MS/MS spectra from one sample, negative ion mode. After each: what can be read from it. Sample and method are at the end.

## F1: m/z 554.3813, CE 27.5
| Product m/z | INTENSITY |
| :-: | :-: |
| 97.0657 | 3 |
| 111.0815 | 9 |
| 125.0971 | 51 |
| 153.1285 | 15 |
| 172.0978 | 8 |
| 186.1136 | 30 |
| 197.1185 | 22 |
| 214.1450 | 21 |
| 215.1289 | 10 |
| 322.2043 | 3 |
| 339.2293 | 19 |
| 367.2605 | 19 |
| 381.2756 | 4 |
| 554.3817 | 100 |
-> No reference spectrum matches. Ranked ion formulas (unconfirmed): C29H52N3O7- (97% of fragment height). If C29H52N3O7-: peaks explained: 381.2756 C21H37N2O4-, 367.2605 C20H35N2O4-, 339.2293 C18H31N2O4-, 215.1289 C11H19O4-, 214.1450 C11H20NO3-, 197.1185 C11H17O3-, 186.1136 C9H16NO3-, 172.0978 C8H14NO3-, 153.1285 C10H17O-, 125.0971 C8H13O-, 111.0815 C7H11O-, 97.0657 C6H9O-.

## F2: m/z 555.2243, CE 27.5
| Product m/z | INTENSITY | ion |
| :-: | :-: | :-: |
| 59.0138 | 6 | C2H3O2- |
| 96.9600 | 100 |  |
| 149.0243 | 6 | C8H5O3- |
| 150.0322 | 42 | C8H6O3-• |
| 160.0535 | 4 |  |
| 164.0480 | 6 |  |
| 165.0556 | 76 | C9H9O3- |
| 171.1025 | 6 | C9H15O3- |
| 175.0768 | 9 | C11H11O2- |
| 180.0427 | 6 |  |
| 195.0665 | 29 | C10H11O4- |
| 329.1398 | 19 | C19H21O5- |
| 477.1922 | 14 | C28H29O7- loss of C2H6O3 |
| 525.2127 | 33 | C29H33O9- loss of CH2O |
-> Likely formula C30H36O10 ([M-H]-, ion C30H35O10-).
Structure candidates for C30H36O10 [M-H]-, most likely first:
COc1cc(CC2COC(c3ccc(OC(CO)C(O)c4ccc(O)c(OC)c4)c(OC)c3)C2CO)ccc1O: 19%
COc1cc(C(O)C(CO)Oc2ccc(CC3COC(c4ccc(O)c(OC)c4)C3CO)cc2OC)ccc1O: 3%
other: 78%

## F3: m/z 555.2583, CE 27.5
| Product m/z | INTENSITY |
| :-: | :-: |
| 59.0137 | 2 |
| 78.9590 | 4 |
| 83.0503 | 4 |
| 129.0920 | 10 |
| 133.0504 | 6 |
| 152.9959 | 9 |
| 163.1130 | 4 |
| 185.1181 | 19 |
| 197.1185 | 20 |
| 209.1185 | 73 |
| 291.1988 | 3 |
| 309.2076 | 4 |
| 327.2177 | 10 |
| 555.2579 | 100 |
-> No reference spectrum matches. No confident formula. Small ions: 163.1130 C11H15O-, 129.0920 C7H13O2-, 83.0503 C5H7O-.

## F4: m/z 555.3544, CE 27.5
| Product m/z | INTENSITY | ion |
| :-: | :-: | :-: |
| 59.0138 | 100 | C2H3O2- |
| 277.2176 | 6 | C18H29O2- |
-> Ion formula probably C30H51O9-.

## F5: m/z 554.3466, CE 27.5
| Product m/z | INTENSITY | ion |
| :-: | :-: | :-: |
| 59.0138 | 11 | C2H3O2- |
| 78.9590 | 6 | O3P- |
| 168.0428 | 3 |  |
| 224.0694 | 7 | C7H15NO5P- |
| 255.2331 | 100 | C16H31O2- |
| 480.3102 | 74 | C23H47NO7P- loss of C3H6O2 |
-> Probably LPC 16:0, C24H50NO7P, as [M+CH3COO]-.

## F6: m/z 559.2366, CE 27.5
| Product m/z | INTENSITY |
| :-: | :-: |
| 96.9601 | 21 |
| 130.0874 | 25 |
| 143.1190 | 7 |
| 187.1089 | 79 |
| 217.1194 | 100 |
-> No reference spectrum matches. No confident formula. Small ions: 143.1190 C7H15N2O-, 130.0874 C6H12NO2-.

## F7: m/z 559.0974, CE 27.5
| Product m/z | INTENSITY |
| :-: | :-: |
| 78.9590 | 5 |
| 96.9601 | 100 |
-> Likely inorganic or metal-containing ion.

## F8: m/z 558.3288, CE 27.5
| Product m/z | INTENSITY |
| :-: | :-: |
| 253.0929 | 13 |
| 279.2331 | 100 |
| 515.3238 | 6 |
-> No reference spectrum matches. Ranked ion formulas (unconfirmed): C28H48NO10- (68% of fragment height). If C28H48NO10-: assigned ions: 515.3238 C27H47O9-, 279.2331 C18H31O2-, 253.0929 C9H17O8-.

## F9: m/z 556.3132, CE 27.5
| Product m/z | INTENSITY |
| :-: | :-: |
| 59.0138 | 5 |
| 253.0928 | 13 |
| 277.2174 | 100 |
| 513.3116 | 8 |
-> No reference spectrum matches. Ranked ion formulas (unconfirmed): C28H46NO10- (70% of fragment height). If C28H46NO10-: main product ions: 277.2174 C18H29O2-, 253.0928 C9H17O8-, 59.0138 C2H3O2-.

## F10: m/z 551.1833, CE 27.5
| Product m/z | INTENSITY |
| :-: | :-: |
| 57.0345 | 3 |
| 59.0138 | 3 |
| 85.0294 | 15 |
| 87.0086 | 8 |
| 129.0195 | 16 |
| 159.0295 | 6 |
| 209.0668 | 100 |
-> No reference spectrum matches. Ranked ion formulas (unconfirmed): C32H27N2O7- (93% of fragment height). Small ions: 129.0195 C5H5O4-, 87.0086 C3H3O3-, 85.0294 C4H5O2-.

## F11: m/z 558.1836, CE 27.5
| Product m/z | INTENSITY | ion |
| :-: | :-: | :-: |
| 71.0138 | 9 | C3H3O2- |
| 75.0087 | 12 | C2H3O3- |
| 85.0295 | 6 | C4H5O2- |
| 87.0085 | 6 | C3H3O3- |
| 99.0087 | 16 | C4H3O3- |
| 119.0502 | 12 | C8H7O- |
| 129.0194 | 23 | C5H5O4- |
| 130.0875 | 14 | C6H12NO2- |
| 159.0295 | 5 | C6H7O5- |
| 163.0401 | 39 | C9H7O3- |
| 172.0979 | 11 | C8H14NO3- |
| 177.0406 | 16 | C6H9O6- |
| 195.0511 | 56 | C6H11O7- |
| 341.0880 | 100 | C15H17O9- |
-> Ion formula probably C24H32NO14-.

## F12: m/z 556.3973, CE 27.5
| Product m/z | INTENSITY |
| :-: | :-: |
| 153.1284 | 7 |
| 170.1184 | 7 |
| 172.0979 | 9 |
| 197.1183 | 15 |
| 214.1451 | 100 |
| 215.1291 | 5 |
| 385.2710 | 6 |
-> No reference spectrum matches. Ranked ion formulas (unconfirmed): C29H54N3O7- (100% of fragment height). Small ions: 172.0979 C8H14NO3-, 153.1284 C10H17O-.

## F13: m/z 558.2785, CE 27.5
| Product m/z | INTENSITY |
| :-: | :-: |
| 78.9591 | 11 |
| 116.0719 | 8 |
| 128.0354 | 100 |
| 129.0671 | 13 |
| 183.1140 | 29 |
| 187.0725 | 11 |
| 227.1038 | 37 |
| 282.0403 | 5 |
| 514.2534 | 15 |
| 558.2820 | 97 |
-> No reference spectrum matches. No confident formula. Small ions: 129.0671 C5H9N2O2-, 128.0354 C5H6NO3-, 116.0719 C5H10NO2-.

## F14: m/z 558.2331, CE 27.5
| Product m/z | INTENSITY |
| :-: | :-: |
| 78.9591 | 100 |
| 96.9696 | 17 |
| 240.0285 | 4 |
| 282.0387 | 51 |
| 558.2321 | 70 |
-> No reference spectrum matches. Ranked ion formulas (unconfirmed): C22H41NO13P- (100% of fragment height).

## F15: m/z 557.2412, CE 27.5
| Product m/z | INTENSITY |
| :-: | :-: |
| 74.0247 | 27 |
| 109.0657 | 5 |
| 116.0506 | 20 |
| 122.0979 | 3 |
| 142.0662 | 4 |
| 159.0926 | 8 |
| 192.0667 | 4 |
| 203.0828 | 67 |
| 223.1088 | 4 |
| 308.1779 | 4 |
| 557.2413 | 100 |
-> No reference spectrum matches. No confident formula. Small ions: 159.0926 C10H11N2-, 142.0662 C10H8N-, 116.0506 C8H6N-, 109.0657 C7H9O-, 74.0247 C2H4NO2-. Commonly read as 74.0247 (glycinate), though other structures fit.

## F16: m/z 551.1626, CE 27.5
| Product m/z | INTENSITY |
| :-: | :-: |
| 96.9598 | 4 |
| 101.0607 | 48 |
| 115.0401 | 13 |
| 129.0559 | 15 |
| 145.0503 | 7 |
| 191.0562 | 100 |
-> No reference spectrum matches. Ranked ion formulas (unconfirmed): C22H31O16- (83% of fragment height); C23H27N4O12- (83% of fragment height). If C22H31O16-: fragments: 191.0562 C7H11O6-, 145.0503 C6H9O4-, 129.0559 C6H9O3-, 115.0401 C5H7O3-, 101.0607 C5H9O2-.

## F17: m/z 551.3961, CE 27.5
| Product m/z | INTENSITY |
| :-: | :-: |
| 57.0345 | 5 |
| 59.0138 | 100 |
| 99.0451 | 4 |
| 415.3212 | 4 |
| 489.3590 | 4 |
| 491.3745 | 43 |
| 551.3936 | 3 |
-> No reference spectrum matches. Ranked ion formulas (unconfirmed): C32H55O7- (97% of fragment height). If C32H55O7-: fragments: 491.3745 C30H51O5-, 489.3590 C30H49O5-, 59.0138 C2H3O2-, 57.0345 C3H5O-.

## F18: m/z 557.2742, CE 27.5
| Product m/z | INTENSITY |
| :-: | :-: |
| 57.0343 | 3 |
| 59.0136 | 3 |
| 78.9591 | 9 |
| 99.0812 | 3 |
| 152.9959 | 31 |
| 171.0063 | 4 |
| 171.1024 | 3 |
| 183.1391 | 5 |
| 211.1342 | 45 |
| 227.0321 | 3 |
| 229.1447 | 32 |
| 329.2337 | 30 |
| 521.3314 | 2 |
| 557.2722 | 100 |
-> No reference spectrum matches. Ranked ion formulas (unconfirmed): C24H46O12P- (89% of fragment height). If right, neutral C24H47O12P, [M-H]-. If C24H46O12P-: assigned ions: 329.2337 C18H33O5-, 229.1447 C12H21O4-, 227.0321 C6H12O7P-, 211.1342 C12H19O3-, 183.1391 C11H19O2-, 171.1024 C9H15O3-, 171.0063 C3H8O6P-, 152.9959 C3H6O5P-, 99.0812 C6H11O-, 78.9591 O3P-, 59.0136 C2H3O2-, 57.0343 C3H5O-.

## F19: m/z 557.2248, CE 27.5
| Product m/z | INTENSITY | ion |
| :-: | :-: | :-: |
| 57.0344 | 4 | C3H5O- |
| 59.0139 | 10 | C2H3O2- |
| 99.0452 | 6 | C5H7O2- |
| 101.0244 | 6 | C4H5O3- |
| 117.0345 | 4 | C8H5O- |
| 133.0141 | 3 |  |
| 133.0507 | 10 | C5H9O4- |
| 134.0374 | 86 | C8H6O2-• |
| 149.0608 | 15 | C9H9O2- |
| 160.0166 | 10 |  |
| 175.0399 | 19 | C10H7O3- |
| 193.0507 | 100 | C10H9O4- |
| 249.1337 | 4 |  |
| 557.2239 | 49 | C26H37O13- (precursor) |
-> Likely formula C26H38O13 ([M-H]-, ion C26H37O13-).

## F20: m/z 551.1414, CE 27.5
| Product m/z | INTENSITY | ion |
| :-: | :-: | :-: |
| 93.0344 | 37 | C6H5O- |
| 137.0244 | 100 | C7H5O3- |
| 413.1091 | 12 | C18H21O11- |
| 551.1409 | 29 | C25H27O14- (precursor) |
-> Ion formula probably C25H27O14-.

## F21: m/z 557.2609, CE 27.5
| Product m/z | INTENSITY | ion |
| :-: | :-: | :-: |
| 75.0087 | 3 |  |
| 109.0657 | 4 | C7H9O- |
| 127.0764 | 100 | C7H11O2- |
| 171.0663 | 65 | C8H11O4- |
-> Ion formula probably C27H41O12-.

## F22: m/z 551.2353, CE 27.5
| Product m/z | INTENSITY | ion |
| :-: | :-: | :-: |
| 57.0345 | 96 | C3H5O- |
| 59.0138 | 79 | C2H3O2- |
| 99.0451 | 100 | C5H7O2- |
| 101.0244 | 20 | C4H5O3- |
| 125.0244 | 38 | C6H5O3- |
| 143.0350 | 7 | C6H7O4- |
| 363.2034 | 11 | C17H31O8- |
| 405.2146 | 9 | C19H33O9- |
| 507.2444 | 20 | C23H39O12- loss of CO2 |
| 551.2393 | 5 | C24H39O14- (precursor) |
-> Likely formula C24H40O14 ([M-H]-, ion C24H39O14-). Likely class: Saccharolipids.

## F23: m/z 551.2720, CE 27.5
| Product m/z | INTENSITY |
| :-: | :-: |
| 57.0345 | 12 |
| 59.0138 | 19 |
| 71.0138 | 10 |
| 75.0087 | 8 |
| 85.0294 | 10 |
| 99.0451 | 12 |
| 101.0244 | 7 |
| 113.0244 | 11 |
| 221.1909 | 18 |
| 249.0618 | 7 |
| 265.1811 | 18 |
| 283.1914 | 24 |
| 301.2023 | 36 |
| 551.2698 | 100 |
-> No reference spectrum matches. Ranked ion formulas (unconfirmed): C25H43O13- (94% of fragment height); C26H39N4O9- (100% of fragment height). If C25H43O13-: fragment formulas: 301.2023 C16H29O5-, 283.1914 C16H27O4-, 265.1811 C16H25O3-, 249.0618 C9H13O8-, 221.1909 C15H25O-, 113.0244 C5H5O3-, 101.0244 C4H5O3-, 99.0451 C5H7O2-, 85.0294 C4H5O2-, 75.0087 C2H3O3-, 71.0138 C3H3O2-, 59.0138 C2H3O2-, 57.0345 C3H5O-.

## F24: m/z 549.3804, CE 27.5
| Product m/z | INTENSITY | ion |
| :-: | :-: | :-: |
| 57.0345 | 5 | C3H5O- |
| 59.0138 | 100 | C2H3O2- |
| 99.0450 | 4 |  |
| 489.3579 | 16 | C30H49O5- loss of C2H4O2 |
| 549.3815 | 14 | C32H53O7- (precursor) |
-> Ion formula probably C32H53O7-.

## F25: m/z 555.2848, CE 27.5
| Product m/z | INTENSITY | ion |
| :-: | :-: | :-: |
| 80.9651 | 32 | HO3S- |
| 94.9808 | 10 | CH3O3S- |
| 101.0245 | 4 | C4H5O3- |
| 122.9758 | 4 | C2H3O4S- |
| 125.0245 | 4 | C6H5O3- |
| 134.9756 | 3 | C3H3O4S- |
| 148.9915 | 5 | C4H5O4S- |
| 152.9860 | 8 | C3H5O5S- |
| 164.9861 | 14 | C4H5O5S- |
| 206.9968 | 3 | C6H7O6S- |
| 225.0077 | 27 | C6H9O7S- |
| 255.2341 | 4 | C16H31O2- |
| 299.0439 | 4 | C9H15O9S- |
| 555.2849 | 100 | C25H47O11S- (precursor) |
-> Tentatively the lipid SQMG 16:0 (C25H48O11S, [M-H]-).

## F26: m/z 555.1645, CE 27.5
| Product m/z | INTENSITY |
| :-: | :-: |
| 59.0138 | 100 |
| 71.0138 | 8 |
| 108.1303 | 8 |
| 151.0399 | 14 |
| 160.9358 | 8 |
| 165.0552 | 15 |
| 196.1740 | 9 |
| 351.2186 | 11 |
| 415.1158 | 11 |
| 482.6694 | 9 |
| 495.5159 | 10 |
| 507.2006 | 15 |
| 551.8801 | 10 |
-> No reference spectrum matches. Ranked ion formulas (unconfirmed): C24H31N2O11S- (56% of fragment height). Small ions: 71.0138 C3H3O2-, 59.0138 C2H3O2-.

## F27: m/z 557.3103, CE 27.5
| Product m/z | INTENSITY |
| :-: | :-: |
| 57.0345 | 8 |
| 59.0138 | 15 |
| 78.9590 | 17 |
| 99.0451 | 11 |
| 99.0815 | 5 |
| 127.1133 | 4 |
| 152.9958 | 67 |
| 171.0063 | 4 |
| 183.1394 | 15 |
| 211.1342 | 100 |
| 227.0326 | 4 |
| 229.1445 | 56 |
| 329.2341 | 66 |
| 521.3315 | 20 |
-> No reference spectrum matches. Ranked ion formulas (unconfirmed): C25H50O11P- (92% of fragment height). If C25H50O11P-: fragments: 329.2341 C18H33O5-, 229.1445 C12H21O4-, 211.1342 C12H19O3-, 183.1394 C11H19O2-, 152.9958 C3H6O5P-, 127.1133 C8H15O-, 99.0815 C6H11O-, 99.0451 C5H7O2-, 78.9590 O3P-, 59.0138 C2H3O2-, 57.0345 C3H5O-.

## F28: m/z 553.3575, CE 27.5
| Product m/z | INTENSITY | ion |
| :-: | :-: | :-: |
| 94.9808 | 100 | CH3O3S- |
| 457.3699 | 28 | C30H49O3- loss of CH4O3S |
-> Ion formula probably C31H53O6S-.

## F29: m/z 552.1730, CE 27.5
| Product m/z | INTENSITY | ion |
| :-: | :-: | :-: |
| 57.0345 | 100 | C3H5O- |
| 59.0137 | 83 | C2H3O2- |
| 71.0137 | 33 | C3H3O2- |
| 73.0294 | 19 | C3H5O2- |
| 99.0451 | 92 | C5H7O2- |
| 101.0241 | 37 | C4H5O3- |
| 113.0246 | 25 | C5H5O3- |
| 125.0243 | 41 | C6H5O3- |
| 304.1197 | 27 | C16H18NO5- |
| 322.1299 | 22 | C16H20NO6- |
| 346.1289 | 24 |  |
| 364.1413 | 76 | C18H22NO7- |
| 406.1508 | 30 | C20H24NO8- |
| 508.1801 | 34 |  |
-> Ion formula probably C25H30NO13-.

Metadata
Study organism: Astragalus membranaceus
Acquired on: Q Exactive
Dataset: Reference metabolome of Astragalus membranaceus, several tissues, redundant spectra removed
